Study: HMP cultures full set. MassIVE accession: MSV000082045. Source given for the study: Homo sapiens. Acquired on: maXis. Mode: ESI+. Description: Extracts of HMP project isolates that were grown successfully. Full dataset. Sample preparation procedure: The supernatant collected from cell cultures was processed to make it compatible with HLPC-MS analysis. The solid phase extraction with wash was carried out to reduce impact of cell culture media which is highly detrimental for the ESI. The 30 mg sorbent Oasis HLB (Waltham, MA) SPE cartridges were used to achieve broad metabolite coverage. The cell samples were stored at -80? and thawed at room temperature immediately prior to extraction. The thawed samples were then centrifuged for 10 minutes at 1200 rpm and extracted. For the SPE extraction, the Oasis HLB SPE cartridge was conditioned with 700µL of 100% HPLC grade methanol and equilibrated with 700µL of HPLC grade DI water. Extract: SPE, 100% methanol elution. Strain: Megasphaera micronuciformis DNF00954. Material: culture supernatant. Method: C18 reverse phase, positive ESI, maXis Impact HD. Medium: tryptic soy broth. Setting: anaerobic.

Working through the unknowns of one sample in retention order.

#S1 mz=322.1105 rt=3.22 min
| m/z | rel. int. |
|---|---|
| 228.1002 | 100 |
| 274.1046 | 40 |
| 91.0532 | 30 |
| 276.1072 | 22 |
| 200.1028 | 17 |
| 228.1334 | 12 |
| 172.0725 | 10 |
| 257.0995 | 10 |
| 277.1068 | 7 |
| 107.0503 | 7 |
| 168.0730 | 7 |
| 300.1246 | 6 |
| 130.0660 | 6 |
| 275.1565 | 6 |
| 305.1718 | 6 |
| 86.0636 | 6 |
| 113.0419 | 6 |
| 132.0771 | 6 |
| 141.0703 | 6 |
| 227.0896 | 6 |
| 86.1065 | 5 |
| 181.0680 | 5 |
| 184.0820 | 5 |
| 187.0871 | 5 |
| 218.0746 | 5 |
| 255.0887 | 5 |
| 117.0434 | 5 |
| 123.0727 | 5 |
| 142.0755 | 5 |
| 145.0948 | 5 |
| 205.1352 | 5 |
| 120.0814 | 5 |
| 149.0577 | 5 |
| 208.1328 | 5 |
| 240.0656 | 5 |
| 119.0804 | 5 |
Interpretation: Best ion formula, uncertain: C16H20NO4S+. Estimated probability 0.62.
Possible structures for C16H19NO4S [M+H]+ (probability): 0.14 CSCCC(C(=O)O)N1C(=O)C2C3C=CC(C4CC34)C2C1=O; 0.86 none of these

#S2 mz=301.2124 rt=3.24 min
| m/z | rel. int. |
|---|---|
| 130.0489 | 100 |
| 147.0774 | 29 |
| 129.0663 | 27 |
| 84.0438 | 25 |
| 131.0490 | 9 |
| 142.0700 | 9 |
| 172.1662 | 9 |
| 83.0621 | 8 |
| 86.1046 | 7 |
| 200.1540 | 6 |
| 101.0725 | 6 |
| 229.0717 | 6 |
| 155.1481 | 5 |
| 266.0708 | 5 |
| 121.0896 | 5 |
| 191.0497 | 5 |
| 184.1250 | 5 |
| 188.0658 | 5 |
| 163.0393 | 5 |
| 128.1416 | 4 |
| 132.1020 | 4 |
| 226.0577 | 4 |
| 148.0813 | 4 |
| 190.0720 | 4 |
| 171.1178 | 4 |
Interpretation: Likely Gln-C10:0, CCCCCCCCCC(=O)NC(CCC(N)=O)C(=O)O or a close isomer (C15H28N2O4, [M+H]+). Class: Carboxylic acids and derivatives. Estimated probability 0.75.
Possible structures for C15H28N2O4 [M+H]+ (probability): 0.22 Gln-C10:0, CCCCCCCCCC(=O)NC(CCC(N)=O)C(=O)O; 0.78 none of these

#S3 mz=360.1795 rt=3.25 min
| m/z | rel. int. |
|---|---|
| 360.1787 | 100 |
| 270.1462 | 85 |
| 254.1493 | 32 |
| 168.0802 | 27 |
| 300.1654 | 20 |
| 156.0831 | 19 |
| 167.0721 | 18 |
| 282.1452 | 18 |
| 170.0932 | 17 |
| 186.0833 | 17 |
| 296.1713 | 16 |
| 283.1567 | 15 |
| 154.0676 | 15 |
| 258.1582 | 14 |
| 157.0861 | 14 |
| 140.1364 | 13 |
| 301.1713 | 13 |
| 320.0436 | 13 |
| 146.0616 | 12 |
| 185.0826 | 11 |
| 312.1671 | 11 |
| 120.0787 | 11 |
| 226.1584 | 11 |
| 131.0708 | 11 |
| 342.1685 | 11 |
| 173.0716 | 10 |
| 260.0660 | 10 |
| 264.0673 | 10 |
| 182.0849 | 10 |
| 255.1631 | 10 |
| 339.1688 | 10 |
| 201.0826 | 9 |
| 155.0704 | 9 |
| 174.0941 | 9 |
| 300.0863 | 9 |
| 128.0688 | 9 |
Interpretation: Best ion formula, uncertain: C20H26NO5+. A better scan would help confirm this. Estimated probability 0.82.

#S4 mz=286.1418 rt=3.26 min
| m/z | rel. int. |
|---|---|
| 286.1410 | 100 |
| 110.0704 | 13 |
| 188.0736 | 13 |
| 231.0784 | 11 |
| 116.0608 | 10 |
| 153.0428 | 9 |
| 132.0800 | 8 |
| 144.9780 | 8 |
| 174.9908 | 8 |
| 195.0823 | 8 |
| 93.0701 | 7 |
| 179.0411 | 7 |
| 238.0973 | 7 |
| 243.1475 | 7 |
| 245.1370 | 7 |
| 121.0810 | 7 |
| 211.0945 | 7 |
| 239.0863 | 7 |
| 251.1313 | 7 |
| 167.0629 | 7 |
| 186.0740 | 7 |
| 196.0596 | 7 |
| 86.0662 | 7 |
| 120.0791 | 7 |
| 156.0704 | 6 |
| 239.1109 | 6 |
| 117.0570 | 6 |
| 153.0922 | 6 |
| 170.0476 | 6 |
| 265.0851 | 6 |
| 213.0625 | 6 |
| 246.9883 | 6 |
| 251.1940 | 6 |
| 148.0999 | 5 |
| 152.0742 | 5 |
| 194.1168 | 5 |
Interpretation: Ion formula C15H21NNaO3+; adduct and structure open. Another ion of the same compound would help confirm this.

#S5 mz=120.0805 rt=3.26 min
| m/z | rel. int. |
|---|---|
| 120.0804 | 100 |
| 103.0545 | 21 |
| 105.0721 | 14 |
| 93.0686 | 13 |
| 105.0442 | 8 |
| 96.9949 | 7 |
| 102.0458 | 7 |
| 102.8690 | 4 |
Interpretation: Ion formula C8H10N+; adduct and structure open. A better scan would help confirm this. Estimated probability 0.92.

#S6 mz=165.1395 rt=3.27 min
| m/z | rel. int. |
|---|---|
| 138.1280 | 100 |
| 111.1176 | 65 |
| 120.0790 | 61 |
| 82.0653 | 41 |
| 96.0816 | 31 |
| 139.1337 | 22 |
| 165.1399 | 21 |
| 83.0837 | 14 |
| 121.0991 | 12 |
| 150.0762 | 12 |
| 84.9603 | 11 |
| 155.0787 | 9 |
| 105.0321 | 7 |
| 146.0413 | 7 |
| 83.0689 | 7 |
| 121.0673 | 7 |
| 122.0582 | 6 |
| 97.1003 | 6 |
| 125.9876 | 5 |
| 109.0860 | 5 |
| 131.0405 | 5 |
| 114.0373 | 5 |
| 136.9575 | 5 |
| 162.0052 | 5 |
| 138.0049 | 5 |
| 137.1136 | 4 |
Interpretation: C10H17N2+; most likely C10H16N2 as [M+H]+. No structure assigned. A better scan would help confirm this. Estimated probability 0.83.
Possible structures for C10H16N2 [M+H]+ (probability): 0.13 2,5-diisocyano-2,4-dimethylhexane, [C-]#[N+]C(C)C(C)CC(C)(C)[N+]#[C-]; 0.05 1-azabicyclo[4.3.1]decane-8-carbonitrile, N#CC1CC2CCCCN(C1)C2; 0.82 none of these

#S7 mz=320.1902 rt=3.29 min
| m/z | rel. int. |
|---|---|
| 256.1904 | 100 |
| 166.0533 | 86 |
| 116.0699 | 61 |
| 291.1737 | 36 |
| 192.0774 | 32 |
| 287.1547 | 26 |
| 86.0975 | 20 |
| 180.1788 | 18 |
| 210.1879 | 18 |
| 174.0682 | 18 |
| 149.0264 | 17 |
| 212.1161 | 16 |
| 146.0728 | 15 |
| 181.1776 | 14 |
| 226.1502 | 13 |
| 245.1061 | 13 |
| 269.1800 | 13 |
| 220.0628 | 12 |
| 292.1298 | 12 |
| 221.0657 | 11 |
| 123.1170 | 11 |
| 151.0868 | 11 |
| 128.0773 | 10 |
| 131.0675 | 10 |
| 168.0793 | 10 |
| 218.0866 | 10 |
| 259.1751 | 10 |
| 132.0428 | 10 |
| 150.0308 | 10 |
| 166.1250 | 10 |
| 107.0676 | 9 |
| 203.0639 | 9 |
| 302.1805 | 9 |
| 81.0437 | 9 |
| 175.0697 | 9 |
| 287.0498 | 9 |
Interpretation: C15H30NO4S+; most likely C15H29NO4S as [M+H]+. No structure assigned. A better scan would help confirm this. Estimated probability 0.85.

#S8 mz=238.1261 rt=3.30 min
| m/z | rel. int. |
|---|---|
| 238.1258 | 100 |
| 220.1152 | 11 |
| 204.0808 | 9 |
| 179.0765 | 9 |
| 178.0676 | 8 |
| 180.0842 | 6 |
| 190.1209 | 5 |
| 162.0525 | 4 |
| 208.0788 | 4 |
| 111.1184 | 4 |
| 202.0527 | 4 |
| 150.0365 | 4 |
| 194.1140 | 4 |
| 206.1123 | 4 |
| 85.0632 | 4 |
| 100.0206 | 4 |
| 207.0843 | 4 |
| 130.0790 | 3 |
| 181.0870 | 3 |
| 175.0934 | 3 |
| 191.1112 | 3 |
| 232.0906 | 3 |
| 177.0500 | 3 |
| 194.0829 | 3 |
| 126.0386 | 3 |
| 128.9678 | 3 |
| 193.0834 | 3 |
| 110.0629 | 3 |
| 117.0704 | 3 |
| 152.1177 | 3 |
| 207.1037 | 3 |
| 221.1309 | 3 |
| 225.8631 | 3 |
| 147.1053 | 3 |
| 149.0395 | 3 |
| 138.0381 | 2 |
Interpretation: Best ion formula, uncertain: C13H20NOS+.
